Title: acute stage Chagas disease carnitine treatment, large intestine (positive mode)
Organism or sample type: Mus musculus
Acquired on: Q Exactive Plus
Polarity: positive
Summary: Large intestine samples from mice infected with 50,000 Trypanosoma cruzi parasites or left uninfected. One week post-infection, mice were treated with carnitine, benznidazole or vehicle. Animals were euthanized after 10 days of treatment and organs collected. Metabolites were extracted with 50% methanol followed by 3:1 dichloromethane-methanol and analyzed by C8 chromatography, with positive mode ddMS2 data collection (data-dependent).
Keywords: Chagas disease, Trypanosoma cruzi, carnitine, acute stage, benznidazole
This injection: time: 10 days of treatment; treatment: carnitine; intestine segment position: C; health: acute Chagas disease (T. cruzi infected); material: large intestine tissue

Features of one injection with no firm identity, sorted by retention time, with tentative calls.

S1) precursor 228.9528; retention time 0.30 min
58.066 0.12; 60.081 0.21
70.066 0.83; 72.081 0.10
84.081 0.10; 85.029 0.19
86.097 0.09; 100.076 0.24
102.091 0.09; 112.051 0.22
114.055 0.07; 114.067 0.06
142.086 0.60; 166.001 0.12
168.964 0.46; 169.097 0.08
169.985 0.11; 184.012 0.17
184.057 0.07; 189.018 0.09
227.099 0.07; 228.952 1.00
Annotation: Unassigned.

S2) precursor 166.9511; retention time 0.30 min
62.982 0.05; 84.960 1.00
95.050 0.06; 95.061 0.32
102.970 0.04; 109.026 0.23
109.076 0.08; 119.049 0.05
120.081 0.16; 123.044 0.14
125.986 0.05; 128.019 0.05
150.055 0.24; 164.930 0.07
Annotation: Not annotated.

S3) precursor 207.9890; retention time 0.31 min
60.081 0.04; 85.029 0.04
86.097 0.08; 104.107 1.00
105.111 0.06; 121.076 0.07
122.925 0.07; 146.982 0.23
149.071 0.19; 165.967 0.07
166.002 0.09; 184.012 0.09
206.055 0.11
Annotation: Not annotated.

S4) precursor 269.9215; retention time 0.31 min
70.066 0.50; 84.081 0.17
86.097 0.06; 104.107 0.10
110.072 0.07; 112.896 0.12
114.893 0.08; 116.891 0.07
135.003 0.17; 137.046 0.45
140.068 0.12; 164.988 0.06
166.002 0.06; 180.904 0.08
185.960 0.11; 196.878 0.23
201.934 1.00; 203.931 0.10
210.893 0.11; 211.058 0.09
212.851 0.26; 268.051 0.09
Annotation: No annotation.

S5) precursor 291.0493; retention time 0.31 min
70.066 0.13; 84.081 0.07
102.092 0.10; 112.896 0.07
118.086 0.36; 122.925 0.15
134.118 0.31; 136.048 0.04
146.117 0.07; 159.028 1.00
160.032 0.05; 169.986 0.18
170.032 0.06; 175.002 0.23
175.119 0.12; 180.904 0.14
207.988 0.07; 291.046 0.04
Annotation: Small ions: 84.081 C5H10N+, 70.066 C4H8N+.

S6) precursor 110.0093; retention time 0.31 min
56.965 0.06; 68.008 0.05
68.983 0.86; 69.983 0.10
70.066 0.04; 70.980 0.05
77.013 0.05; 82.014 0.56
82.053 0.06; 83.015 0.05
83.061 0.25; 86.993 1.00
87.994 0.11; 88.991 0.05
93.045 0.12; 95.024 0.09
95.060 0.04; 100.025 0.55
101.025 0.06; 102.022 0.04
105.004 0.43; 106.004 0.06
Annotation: Probably not a sample metabolite as such: magnesium adduct ion, MgC3H4NO2+.

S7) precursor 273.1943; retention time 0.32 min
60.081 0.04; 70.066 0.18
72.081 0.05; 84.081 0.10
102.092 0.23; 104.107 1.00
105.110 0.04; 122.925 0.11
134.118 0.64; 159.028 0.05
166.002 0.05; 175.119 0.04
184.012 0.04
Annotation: Small ions: 104.107 C5H14NO+, 102.092 C5H12NO+, 84.081 C5H10N+, 72.081 C4H10N+, 70.066 C4H8N+.

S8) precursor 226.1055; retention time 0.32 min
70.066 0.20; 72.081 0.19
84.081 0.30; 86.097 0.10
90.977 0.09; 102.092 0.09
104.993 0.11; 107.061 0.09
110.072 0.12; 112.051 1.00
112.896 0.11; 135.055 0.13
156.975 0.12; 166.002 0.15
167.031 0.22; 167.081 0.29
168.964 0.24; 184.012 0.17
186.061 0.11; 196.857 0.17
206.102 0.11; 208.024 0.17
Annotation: [M+Na]+ of C9H17NO4; best candidate, uncertain: Acetylcarnitine, CC(=O)OC(CC(=O)O)C[N+](C)(C)C.

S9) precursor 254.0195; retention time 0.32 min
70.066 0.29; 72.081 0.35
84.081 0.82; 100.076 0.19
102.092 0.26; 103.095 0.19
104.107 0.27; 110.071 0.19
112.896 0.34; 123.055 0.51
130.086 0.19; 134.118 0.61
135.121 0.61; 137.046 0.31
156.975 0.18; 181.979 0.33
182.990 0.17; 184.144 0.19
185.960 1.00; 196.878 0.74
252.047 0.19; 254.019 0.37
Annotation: Unknown.

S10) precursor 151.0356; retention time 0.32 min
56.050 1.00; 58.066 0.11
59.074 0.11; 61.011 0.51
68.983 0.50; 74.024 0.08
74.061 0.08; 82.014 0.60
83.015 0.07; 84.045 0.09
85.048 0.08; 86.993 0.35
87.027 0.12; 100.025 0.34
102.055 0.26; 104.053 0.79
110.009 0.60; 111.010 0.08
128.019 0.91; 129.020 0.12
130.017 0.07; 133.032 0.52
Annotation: Small ions: 84.045 C4H6NO+, 74.024 C2H4NO2+.

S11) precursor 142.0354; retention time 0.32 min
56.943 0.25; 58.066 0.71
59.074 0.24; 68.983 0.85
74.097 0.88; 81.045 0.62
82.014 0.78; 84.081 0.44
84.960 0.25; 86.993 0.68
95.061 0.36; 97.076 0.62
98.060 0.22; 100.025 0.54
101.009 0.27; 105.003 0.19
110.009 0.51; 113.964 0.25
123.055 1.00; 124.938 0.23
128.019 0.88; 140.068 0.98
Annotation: Precursor loses CH4O to 110.009, C2H2O to 100.025, C2H4O2 to 82.014.

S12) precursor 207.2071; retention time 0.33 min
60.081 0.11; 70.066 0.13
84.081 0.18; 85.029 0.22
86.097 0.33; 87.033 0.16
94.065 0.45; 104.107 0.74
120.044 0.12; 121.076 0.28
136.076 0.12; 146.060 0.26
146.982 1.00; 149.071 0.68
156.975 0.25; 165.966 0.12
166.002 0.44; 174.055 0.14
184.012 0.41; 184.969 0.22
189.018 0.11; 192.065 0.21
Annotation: The ion at 104.107 would be the monomer if this is a proton-bound dimer. Small ions: 104.107 C5H14NO+, 60.081 C3H10N+.

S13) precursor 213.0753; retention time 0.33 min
60.056 0.17; 70.066 1.00 (C4H8N+)
72.081 0.17 (C4H10N+); 84.081 0.35 (C5H10N+)
90.055 0.11 (C3H8NO2+); 94.930 0.16
95.061 0.13 (C5H7N2+); 110.071 0.19 (C5H8N3+)
112.112 0.12; 116.071 0.13 (C5H10NO2+)
129.139 0.10; 138.964 0.17
153.066 0.11; 156.974 0.42
170.990 0.15; 171.024 0.17
175.119 0.11; 182.991 0.13
189.036 0.11; 198.112 0.10
198.997 0.29; 199.020 0.10
Annotation: [M+K]+ of C6H14N4O2; best candidate, uncertain: Arginine, NC(N)=NCCCC(N)C(=O)O. Another ion of the same compound would help confirm this.

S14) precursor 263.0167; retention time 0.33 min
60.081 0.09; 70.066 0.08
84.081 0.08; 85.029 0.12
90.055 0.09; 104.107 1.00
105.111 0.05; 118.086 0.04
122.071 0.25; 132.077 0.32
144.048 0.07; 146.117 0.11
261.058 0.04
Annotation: Small ions: 85.029 C4H5O2+, 60.081 C3H10N+.

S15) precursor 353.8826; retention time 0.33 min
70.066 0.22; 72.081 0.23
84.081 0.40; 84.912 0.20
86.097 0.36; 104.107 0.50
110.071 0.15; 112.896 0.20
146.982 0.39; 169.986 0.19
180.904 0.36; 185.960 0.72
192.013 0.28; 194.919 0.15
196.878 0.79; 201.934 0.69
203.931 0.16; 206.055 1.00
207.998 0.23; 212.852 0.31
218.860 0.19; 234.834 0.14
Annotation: Small ions: 110.071 C5H8N3+, 104.107 C5H14NO+, 86.097 C5H12N+, 84.081 C5H10N+, 72.081 C4H10N+, 70.066 C4H8N+.
